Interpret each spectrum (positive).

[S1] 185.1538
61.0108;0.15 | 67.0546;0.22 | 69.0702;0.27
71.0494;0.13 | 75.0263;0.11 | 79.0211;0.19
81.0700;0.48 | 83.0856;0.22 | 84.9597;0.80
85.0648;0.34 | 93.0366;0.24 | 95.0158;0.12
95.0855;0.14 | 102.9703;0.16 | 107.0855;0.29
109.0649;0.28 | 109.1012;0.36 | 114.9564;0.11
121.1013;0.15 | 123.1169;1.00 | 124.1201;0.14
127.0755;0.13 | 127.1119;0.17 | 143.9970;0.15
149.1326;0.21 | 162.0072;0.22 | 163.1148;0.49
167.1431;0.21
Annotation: Ion C11H21O2+, likely [M+H]+ of C11H20O2; structure open. Confidence 0.82. It comes off at 187 s.
Peaks: 67.0546 = C5H7+ (C6H14O2 lost); 69.0702 = C5H9+ (C6H12O2 lost); 71.0494 = C4H7O+ (C7H14O lost); 81.0700 = C6H9+ (C5H12O2 lost); 83.0856 = C6H11+ (C5H10O2 lost); 85.0648 = C5H9O+ (C6H12O lost); 95.0855 = C7H11+ (C4H10O2 lost); 107.0855 = C8H11+ (C3H10O2 lost); 109.1012 = C8H13+ (C3H8O2 lost); 127.0755 = C7H11O2+ (C4H10 lost); 127.1119 = C8H15O+ (C3H6O lost); 149.1326 = C11H17+ (2 H2O lost); 167.1431 = C11H19O+ (H2O lost)

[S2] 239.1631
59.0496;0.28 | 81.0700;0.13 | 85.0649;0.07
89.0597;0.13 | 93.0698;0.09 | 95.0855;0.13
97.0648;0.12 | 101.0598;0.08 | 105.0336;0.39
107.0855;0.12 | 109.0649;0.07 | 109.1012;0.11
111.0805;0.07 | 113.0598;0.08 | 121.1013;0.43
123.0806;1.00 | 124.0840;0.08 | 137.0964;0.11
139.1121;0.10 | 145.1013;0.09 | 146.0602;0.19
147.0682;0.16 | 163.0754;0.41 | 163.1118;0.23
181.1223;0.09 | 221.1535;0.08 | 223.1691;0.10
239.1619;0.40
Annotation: Tentative composition C14H23O3+. Confidence 0.59. It comes off at 188 s.
Ranked candidates for C14H22O3 [M+H]+: 2-[(3S,4R)-4-methyl-2-oxo-3-(3-oxobutyl)cyclohexyl]propanal, CC(=O)CCC1C(=O)C(C(C)C=O)CCC1C 10%; 2,6-dimethyl-2,6-bis(2-oxopropyl)cyclohexan-1-one, CC(=O)CC1(C)CCCC(C)(CC(C)=O)C1=O 6%; none of these 84%
Peaks: 59.0496 = C3H7O+ (C11H16O2 lost); 81.0700 = C6H9+ (C8H14O3 lost); 85.0649 = C5H9O+ (C9H14O2 lost); 93.0698 = C7H9+ (C7H14O3 lost); 95.0855 = C7H11+ (C7H12O3 lost); 97.0648 = C6H9O+ (C8H14O2 lost); 101.0598 = C5H9O2+ (C9H14O lost); 105.0336 = C7H5O+ (C7H18O2 lost); 107.0855 = C8H11+ (C6H12O3 lost); 109.0649 = C7H9O+ (C7H14O2 lost); 109.1012 = C8H13+ (C6H10O3 lost); 111.0805 = C7H11O+ (C7H12O2 lost); 113.0598 = C6H9O2+ (C8H14O lost); 137.0964 = C9H13O+ (C5H10O2 lost); 139.1121 = C9H15O+ (C5H8O2 lost); 145.1013 = C11H13+ (C3H10O3 lost); 163.1118 = C11H15O+ (C3H8O2 lost); 181.1223 = C11H17O2+ (C3H6O lost); 221.1535 = C14H21O2+ (H2O lost); 239.1619 = C14H23O3+ precursor

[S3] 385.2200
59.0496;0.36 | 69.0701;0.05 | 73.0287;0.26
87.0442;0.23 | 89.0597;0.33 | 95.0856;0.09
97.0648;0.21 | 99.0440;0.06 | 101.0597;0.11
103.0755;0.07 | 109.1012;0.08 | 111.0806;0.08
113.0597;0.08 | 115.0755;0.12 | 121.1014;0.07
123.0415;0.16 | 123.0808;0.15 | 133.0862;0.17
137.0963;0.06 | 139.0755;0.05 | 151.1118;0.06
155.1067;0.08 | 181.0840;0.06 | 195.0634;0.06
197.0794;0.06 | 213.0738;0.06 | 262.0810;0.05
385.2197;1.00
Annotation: Tentative composition C18H34NaO7+. This ion alone may not settle the call. Confidence 0.66. It comes off at 188 s.
Peaks: 59.0496 = C3H7O+; 69.0701 = C5H9+; 73.0287 = C3H5O2+; 87.0442 = C4H7O2+; 89.0597 = C4H9O2+; 95.0856 = C7H11+; 97.0648 = C6H9O+; 99.0440 = C5H7O2+; 101.0597 = C5H9O2+; 103.0755 = C5H11O2+; 109.1012 = C8H13+; 111.0806 = C7H11O+; 113.0597 = C6H9O2+; 115.0755 = C6H11O2+; 123.0415 = C5H8NaO2+; 133.0862 = C6H13O3+; 137.0963 = C9H13O+; 139.0755 = C8H11O2+; 151.1118 = C10H15O+; 155.1067 = C9H15O2+; 181.0840 = C8H14NaO3+; 195.0634 = C8H12NaO4+ (C10H22O3 lost); 197.0794 = C8H14NaO4+ (C10H20O3 lost); 213.0738 = C8H14NaO5+ (C10H20O2 lost); 385.2197 = C18H34NaO7+ precursor

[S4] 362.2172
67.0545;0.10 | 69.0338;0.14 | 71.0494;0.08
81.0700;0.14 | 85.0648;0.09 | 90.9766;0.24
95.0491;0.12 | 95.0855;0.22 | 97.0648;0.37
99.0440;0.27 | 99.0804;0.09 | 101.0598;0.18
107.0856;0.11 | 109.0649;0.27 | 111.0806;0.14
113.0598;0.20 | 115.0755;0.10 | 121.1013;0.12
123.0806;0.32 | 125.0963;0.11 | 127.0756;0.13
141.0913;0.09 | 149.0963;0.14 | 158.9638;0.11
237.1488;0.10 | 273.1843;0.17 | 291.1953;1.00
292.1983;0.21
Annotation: Ion C17H32NO7+, likely [M+NH4]+ of C17H28O7; structure open. A better scan would help confirm this. Confidence 0.73. It comes off at 191 s.
Peaks: 67.0545 = C5H7+; 69.0338 = C4H5O+; 71.0494 = C4H7O+; 81.0700 = C6H9+; 85.0648 = C5H9O+; 95.0491 = C6H7O+; 95.0855 = C7H11+; 97.0648 = C6H9O+; 99.0440 = C5H7O2+; 99.0804 = C6H11O+; 101.0598 = C5H9O2+; 107.0856 = C8H11+; 109.0649 = C7H9O+; 111.0806 = C7H11O+; 113.0598 = C6H9O2+; 115.0755 = C6H11O2+; 125.0963 = C8H13O+; 127.0756 = C7H11O2+; 141.0913 = C8H13O2+; 149.0963 = C10H13O+; 237.1488 = C14H21O3+ (C3H11NO4 lost)

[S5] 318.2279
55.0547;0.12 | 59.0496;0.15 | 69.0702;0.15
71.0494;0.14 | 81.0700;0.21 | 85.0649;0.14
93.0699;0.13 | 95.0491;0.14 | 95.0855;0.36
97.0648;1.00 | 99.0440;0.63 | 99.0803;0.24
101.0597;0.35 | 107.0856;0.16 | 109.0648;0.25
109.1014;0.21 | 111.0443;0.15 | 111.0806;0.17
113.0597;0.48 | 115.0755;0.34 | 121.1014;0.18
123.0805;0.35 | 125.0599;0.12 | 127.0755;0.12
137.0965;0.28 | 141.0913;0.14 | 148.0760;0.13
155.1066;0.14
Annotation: Tentative composition C16H32NO5+. Confidence 0.55. It comes off at 192 s.
Peaks: 55.0547 = C4H7+; 59.0496 = C3H7O+; 69.0702 = C5H9+; 71.0494 = C4H7O+; 81.0700 = C6H9+; 85.0649 = C5H9O+; 93.0699 = C7H9+; 95.0491 = C6H7O+; 95.0855 = C7H11+; 97.0648 = C6H9O+; 99.0440 = C5H7O2+; 99.0803 = C6H11O+; 101.0597 = C5H9O2+; 107.0856 = C8H11+; 109.0648 = C7H9O+; 109.1014 = C8H13+; 111.0443 = C6H7O2+; 111.0806 = C7H11O+; 113.0597 = C6H9O2+; 115.0755 = C6H11O2+; 125.0599 = C7H9O2+ (C9H23NO3 lost); 127.0755 = C7H11O2+ (C9H21NO3 lost); 137.0965 = C9H13O+ (C7H19NO4 lost); 141.0913 = C8H13O2+ (C8H19NO3 lost); 155.1066 = C9H15O2+ (C7H17NO3 lost)

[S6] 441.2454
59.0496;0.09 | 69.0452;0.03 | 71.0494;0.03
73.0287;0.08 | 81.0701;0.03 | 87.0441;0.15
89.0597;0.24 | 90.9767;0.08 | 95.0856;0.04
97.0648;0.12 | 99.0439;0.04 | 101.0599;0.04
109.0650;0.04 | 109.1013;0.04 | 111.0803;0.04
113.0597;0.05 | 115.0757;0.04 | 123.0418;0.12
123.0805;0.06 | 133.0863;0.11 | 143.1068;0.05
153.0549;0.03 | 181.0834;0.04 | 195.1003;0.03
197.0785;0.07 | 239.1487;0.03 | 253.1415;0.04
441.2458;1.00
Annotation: By mass alone: 153.0549 C8H9O3+, 143.1068 C8H15O2+, 133.0863 C6H13O3+, 115.0757 C6H11O2+, 113.0597 C6H9O2+, 111.0803 C7H11O+, 109.1013 C8H13+, 109.0650 C7H9O+, 101.0599 C5H9O2+, 99.0439 C5H7O2+, 97.0648 C6H9O+, 95.0856 C7H11+, 89.0597 C4H9O2+, 87.0441 C4H7O2+, 81.0701 C6H9+, 73.0287 C3H5O2+, 71.0494 C4H7O+, 69.0452 C3H5N2+, 59.0496 C3H7O+. Often a marker: 133.0863 (polyethylene glycol unit), 89.0597 (polyethylene glycol unit); isomers are possible. Formula: undetermined. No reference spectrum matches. It comes off at 193 s.

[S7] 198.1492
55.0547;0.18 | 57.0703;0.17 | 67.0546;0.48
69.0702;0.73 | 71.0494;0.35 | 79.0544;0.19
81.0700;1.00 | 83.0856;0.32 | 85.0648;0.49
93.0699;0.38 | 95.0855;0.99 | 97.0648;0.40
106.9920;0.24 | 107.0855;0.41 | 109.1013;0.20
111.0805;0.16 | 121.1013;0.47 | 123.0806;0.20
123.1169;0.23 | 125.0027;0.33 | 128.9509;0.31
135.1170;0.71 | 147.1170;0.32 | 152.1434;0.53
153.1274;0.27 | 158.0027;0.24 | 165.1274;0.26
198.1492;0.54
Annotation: Tentative composition C11H20NO2+. Confidence 0.79. It comes off at 194 s.
Peaks: 55.0547 = C4H7+ (C7H13NO2 lost); 57.0703 = C4H9+ (C7H11NO2 lost); 67.0546 = C5H7+ (C6H13NO2 lost); 69.0702 = C5H9+ (C6H11NO2 lost); 71.0494 = C4H7O+ (C7H13NO lost); 79.0544 = C6H7+ (C5H13NO2 lost); 81.0700 = C6H9+ (C5H11NO2 lost); 83.0856 = C6H11+ (C5H9NO2 lost); 85.0648 = C5H9O+ (C6H11NO lost); 93.0699 = C7H9+ (C4H11NO2 lost); 95.0855 = C7H11+ (C4H9NO2 lost); 97.0648 = C6H9O+ (C5H11NO lost); 107.0855 = C8H11+ (C3H9NO2 lost); 109.1013 = C8H13+ (C3H7NO2 lost); 111.0805 = C7H11O+ (C4H9NO lost); 135.1170 = C10H15+ (CH5NO2 lost); 152.1434 = C10H18N+ (CH2O2 lost); 153.1274 = C10H17O+ (CH3NO lost); 198.1492 = C11H20NO2+ precursor

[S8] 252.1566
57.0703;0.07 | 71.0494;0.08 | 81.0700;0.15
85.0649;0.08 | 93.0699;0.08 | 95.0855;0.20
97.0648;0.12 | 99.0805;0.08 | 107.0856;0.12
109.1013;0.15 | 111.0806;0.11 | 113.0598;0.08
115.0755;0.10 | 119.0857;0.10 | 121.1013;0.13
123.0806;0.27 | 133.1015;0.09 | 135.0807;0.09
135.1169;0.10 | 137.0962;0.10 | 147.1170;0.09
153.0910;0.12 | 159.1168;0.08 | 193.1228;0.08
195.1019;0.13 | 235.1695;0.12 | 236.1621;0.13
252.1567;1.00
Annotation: Ion C12H23NNaO3+, likely [M+Na]+ of C12H23NO3; structure open. This ion alone may not settle the call. Confidence 0.87. It comes off at 195 s.
Peaks: 57.0703 = C4H9+ (C8H14NNaO3 lost); 71.0494 = C4H7O+ (C8H16NNaO2 lost); 81.0700 = C6H9+ (C6H14NNaO3 lost); 85.0649 = C5H9O+ (C7H14NNaO2 lost); 93.0699 = C7H9+ (C5H14NNaO3 lost); 95.0855 = C7H11+ (C5H12NNaO3 lost); 97.0648 = C6H9O+ (C6H14NNaO2 lost); 99.0805 = C6H11O+ (C6H12NNaO2 lost); 107.0856 = C8H11+ (C4H12NNaO3 lost); 109.1013 = C8H13+ (C4H10NNaO3 lost); 111.0806 = C7H11O+ (C5H12NNaO2 lost); 113.0598 = C6H9O2+ (C6H14NNaO lost); 115.0755 = C6H11O2+ (C6H12NNaO lost); 119.0857 = C9H11+ (C3H12NNaO3 lost); 133.1015 = C10H13+ (C2H10NNaO3 lost); 135.0807 = C9H11O+ (C3H12NNaO2 lost); 135.1169 = C10H15+ (C2H8NNaO3 lost); 137.0962 = C9H13O+ (C3H10NNaO2 lost); 147.1170 = C11H15+ (CH8NNaO3 lost); 153.0910 = C9H13O2+ (C3H10NNaO lost); 159.1168 = C12H15+ (H8NNaO3 lost); 193.1228 = C12H17O2+ (H6NNaO lost); 252.1567 = C12H23NNaO3+ precursor

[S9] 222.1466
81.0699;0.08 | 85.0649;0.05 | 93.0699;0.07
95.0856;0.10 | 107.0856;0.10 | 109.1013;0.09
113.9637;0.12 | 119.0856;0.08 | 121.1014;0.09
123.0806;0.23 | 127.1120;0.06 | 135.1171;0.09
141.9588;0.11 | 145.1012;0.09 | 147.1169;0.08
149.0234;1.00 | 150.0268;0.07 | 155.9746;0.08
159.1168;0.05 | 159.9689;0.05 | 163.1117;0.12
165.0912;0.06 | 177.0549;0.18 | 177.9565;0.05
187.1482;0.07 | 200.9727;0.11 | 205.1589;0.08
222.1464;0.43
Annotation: Composition C11H21NNaO2+; not identified further. This ion alone may not settle the call. Some main peaks are unassigned, so the spectrum may be mixed. It comes off at 195 s.

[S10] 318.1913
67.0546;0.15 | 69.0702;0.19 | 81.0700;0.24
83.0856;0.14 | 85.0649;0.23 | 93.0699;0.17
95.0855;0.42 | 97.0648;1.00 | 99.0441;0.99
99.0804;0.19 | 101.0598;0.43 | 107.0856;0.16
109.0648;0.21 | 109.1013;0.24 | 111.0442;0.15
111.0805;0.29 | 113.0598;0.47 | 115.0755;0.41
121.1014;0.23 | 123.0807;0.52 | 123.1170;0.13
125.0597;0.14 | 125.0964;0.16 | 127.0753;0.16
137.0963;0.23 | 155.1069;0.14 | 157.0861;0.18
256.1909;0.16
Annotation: Ion C15H28NO6+, likely [M+NH4]+ of C15H24O6; structure open. Confidence 0.82. It comes off at 197 s.
Peaks: 67.0546 = C5H7+; 69.0702 = C5H9+; 81.0700 = C6H9+; 83.0856 = C6H11+; 85.0649 = C5H9O+; 93.0699 = C7H9+; 95.0855 = C7H11+; 97.0648 = C6H9O+; 99.0441 = C5H7O2+; 99.0804 = C6H11O+; 101.0598 = C5H9O2+; 107.0856 = C8H11+; 109.0648 = C7H9O+; 109.1013 = C8H13+; 111.0442 = C6H7O2+; 111.0805 = C7H11O+; 113.0598 = C6H9O2+; 115.0755 = C6H11O2+; 125.0597 = C7H9O2+ (C8H19NO4 lost); 125.0964 = C8H13O+ (C7H15NO5 lost); 127.0753 = C7H11O2+ (C8H17NO4 lost); 137.0963 = C9H13O+ (C6H15NO5 lost); 155.1069 = C9H15O2+ (C6H13NO4 lost); 157.0861 = C8H13O3+ (C7H15NO3 lost); 256.1909 = C14H26NO3+ (CH2O3 lost)

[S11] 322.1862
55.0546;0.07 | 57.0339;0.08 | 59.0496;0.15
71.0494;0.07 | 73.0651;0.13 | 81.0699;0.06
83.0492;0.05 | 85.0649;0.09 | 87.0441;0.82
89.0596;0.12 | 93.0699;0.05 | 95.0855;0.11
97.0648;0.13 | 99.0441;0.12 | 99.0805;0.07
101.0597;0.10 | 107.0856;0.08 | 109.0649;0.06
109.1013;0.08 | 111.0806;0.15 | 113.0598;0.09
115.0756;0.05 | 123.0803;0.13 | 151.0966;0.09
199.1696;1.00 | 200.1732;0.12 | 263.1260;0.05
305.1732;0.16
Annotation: Ion C14H28NO7+, likely [M+NH4]+ of C14H24O7; structure open. Confidence 0.81. It comes off at 200 s.
Peaks: 55.0546 = C4H7+; 57.0339 = C3H5O+; 59.0496 = C3H7O+; 71.0494 = C4H7O+; 73.0651 = C4H9O+; 81.0699 = C6H9+; 83.0492 = C5H7O+; 85.0649 = C5H9O+; 87.0441 = C4H7O2+; 89.0596 = C4H9O2+; 93.0699 = C7H9+; 95.0855 = C7H11+; 97.0648 = C6H9O+; 99.0441 = C5H7O2+; 99.0805 = C6H11O+; 101.0597 = C5H9O2+; 107.0856 = C8H11+; 109.0649 = C7H9O+; 109.1013 = C8H13+; 111.0806 = C7H11O+; 113.0598 = C6H9O2+; 115.0756 = C6H11O2+; 151.0966 = C6H15O4+ (C8H13NO3 lost); 199.1696 = C12H23O2+ (C2H5NO5 lost)

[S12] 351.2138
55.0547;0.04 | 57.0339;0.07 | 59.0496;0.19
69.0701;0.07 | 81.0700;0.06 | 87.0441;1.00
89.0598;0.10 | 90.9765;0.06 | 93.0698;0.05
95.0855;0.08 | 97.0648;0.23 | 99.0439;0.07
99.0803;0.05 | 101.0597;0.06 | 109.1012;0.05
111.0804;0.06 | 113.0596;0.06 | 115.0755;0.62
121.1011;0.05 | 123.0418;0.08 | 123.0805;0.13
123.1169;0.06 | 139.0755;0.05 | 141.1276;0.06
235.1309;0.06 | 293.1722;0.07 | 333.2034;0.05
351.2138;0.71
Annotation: Ion C18H32NaO5+, likely [M+Na]+ of C18H32O5; structure open. A better scan would help confirm this. Confidence 0.78. It comes off at 201 s.
Peaks: 55.0547 = C4H7+; 57.0339 = C3H5O+; 59.0496 = C3H7O+; 69.0701 = C5H9+; 81.0700 = C6H9+; 87.0441 = C4H7O2+; 93.0698 = C7H9+; 95.0855 = C7H11+; 97.0648 = C6H9O+; 99.0439 = C5H7O2+; 99.0803 = C6H11O+; 101.0597 = C5H9O2+; 109.1012 = C8H13+; 111.0804 = C7H11O+; 113.0596 = C6H9O2+; 115.0755 = C6H11O2+; 123.0418 = C5H8NaO2+; 139.0755 = C8H11O2+; 141.1276 = C9H17O+; 235.1309 = C12H20NaO3+ (C6H12O2 lost); 293.1722 = C15H26NaO4+ (C3H6O lost); 333.2034 = C18H30NaO4+ (H2O lost); 351.2138 = C18H32NaO5+ precursor

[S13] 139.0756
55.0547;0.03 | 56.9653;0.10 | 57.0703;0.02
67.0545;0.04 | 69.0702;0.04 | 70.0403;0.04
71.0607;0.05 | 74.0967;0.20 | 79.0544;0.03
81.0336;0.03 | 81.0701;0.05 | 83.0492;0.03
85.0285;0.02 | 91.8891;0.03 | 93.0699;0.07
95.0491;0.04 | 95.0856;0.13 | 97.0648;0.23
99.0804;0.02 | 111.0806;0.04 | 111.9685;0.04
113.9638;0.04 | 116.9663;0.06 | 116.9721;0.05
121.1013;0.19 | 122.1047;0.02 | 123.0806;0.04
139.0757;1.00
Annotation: Tentative composition C8H11O2+. It comes off at 203 s.

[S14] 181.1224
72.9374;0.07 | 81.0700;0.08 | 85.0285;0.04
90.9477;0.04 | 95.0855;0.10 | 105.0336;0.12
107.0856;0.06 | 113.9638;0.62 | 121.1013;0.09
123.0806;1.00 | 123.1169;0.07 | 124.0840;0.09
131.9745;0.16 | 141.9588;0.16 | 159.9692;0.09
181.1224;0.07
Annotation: Tentative composition C11H17O2+. This ion alone may not settle the call. Some main peaks are unassigned, so the spectrum may be mixed. It comes off at 207 s.

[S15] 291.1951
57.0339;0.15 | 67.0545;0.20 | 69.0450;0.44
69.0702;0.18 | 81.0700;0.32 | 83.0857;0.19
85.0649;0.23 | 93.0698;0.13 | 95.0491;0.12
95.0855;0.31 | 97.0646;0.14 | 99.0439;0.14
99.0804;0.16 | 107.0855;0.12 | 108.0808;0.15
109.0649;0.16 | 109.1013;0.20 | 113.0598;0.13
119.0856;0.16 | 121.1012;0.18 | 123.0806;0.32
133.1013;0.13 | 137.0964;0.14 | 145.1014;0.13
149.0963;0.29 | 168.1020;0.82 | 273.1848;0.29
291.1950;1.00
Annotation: Composition C18H27O3+; not identified further. Confidence 1.00. It comes off at 210 s.
Peaks: 57.0339 = C3H5O+; 67.0545 = C5H7+; 69.0702 = C5H9+; 81.0700 = C6H9+; 83.0857 = C6H11+; 85.0649 = C5H9O+; 93.0698 = C7H9+ (C11H18O3 lost); 95.0491 = C6H7O+ (C12H20O2 lost); 95.0855 = C7H11+ (C11H16O3 lost); 97.0646 = C6H9O+ (C12H18O2 lost); 99.0439 = C5H7O2+ (C13H20O lost); 99.0804 = C6H11O+ (C12H16O2 lost); 107.0855 = C8H11+ (C10H16O3 lost); 109.0649 = C7H9O+ (C11H18O2 lost); 109.1013 = C8H13+ (C10H14O3 lost); 113.0598 = C6H9O2+ (C12H18O lost); 119.0856 = C9H11+ (C9H16O3 lost); 133.1013 = C10H13+ (C8H14O3 lost); 137.0964 = C9H13O+ (C9H14O2 lost); 145.1014 = C11H13+ (C7H14O3 lost); 149.0963 = C10H13O+ (C8H14O2 lost); 273.1848 = C18H25O2+ (H2O lost); 291.1950 = C18H27O3+ precursor

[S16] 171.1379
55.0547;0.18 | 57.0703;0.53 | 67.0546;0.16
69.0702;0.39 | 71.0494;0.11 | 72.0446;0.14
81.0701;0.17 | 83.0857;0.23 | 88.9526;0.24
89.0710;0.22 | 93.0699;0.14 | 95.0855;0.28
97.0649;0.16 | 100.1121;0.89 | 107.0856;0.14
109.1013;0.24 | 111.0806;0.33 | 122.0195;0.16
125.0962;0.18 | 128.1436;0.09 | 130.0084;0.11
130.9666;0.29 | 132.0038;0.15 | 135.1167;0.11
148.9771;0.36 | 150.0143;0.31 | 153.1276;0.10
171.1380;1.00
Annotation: Ion C10H19O2+, likely [M+H]+ of C10H18O2; structure open. Confidence 0.92. It comes off at 211 s.
Peaks: 55.0547 = C4H7+ (C6H12O2 lost); 57.0703 = C4H9+ (C6H10O2 lost); 67.0546 = C5H7+ (C5H12O2 lost); 69.0702 = C5H9+ (C5H10O2 lost); 71.0494 = C4H7O+ (C6H12O lost); 81.0701 = C6H9+ (C4H10O2 lost); 83.0857 = C6H11+ (C4H8O2 lost); 93.0699 = C7H9+ (C3H10O2 lost); 95.0855 = C7H11+ (C3H8O2 lost); 97.0649 = C6H9O+ (C4H10O lost); 107.0856 = C8H11+ (C2H8O2 lost); 109.1013 = C8H13+ (C2H6O2 lost); 111.0806 = C7H11O+ (C3H8O lost); 125.0962 = C8H13O+ (C2H6O lost); 135.1167 = C10H15+ (2 H2O lost); 153.1276 = C10H17O+ (H2O lost); 171.1380 = C10H19O2+ precursor

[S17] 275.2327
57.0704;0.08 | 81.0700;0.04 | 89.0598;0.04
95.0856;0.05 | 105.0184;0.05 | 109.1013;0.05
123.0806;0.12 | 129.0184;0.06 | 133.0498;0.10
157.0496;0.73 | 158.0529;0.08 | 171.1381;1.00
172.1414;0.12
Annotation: Tentative composition C14H31N2O3+. Confidence 0.69. It comes off at 211 s.
Peaks: 57.0704 = C4H9+; 81.0700 = C6H9+ (C8H22N2O3 lost); 95.0856 = C7H11+ (C7H20N2O3 lost); 109.1013 = C8H13+ (C6H18N2O3 lost); 171.1381 = C10H19O2+ (C4H12N2O lost)

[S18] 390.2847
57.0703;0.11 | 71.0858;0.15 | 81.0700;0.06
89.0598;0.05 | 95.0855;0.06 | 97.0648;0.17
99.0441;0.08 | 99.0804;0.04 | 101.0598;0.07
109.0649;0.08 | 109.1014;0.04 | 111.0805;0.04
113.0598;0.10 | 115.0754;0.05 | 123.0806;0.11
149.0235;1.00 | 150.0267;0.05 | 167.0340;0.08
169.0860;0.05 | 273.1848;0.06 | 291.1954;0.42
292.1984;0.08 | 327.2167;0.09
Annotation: By mass alone: 113.0598 C6H9O2+, 109.0649 C7H9O+, 101.0598 C5H9O2+, 99.0441 C5H7O2+, 97.0648 C6H9O+, 95.0855 C7H11+, 81.0700 C6H9+, 71.0858 C5H11+, 57.0703 C4H9+. Formula: undetermined. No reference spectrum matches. It comes off at 211 s.

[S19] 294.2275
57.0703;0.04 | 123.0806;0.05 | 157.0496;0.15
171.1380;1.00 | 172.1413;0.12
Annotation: Ion C14H32NO5+, likely [M+NH4]+ of C14H28O5; structure open. Some main peaks are unassigned, so the spectrum may be mixed. It comes off at 212 s.

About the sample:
Mass spectrometer: Q Exactive
Study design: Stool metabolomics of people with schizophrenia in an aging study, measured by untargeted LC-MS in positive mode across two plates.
Run type: blank
Data set: Schizophrenia and aging study
